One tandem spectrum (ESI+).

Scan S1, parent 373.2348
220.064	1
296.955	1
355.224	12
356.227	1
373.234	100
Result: Tentative composition C21H34NaO4+. Estimated probability 0.75. RT 3.8 min.
Peaks:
m/z 355.224 C21H32NaO3+ (H2O lost)
m/z 373.234 C21H34NaO4+ (precursor)

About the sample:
Species: Rattus
Mass spectrometer: Q Exactive
Study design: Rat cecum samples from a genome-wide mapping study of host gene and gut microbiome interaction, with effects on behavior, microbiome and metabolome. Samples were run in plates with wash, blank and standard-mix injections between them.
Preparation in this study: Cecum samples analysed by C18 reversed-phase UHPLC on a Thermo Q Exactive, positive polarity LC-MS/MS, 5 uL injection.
Material: cecum
Method: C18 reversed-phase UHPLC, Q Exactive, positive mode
Study: SEED - Rat Cecum
Keywords: SEED, CMI, rat, cecum
Repository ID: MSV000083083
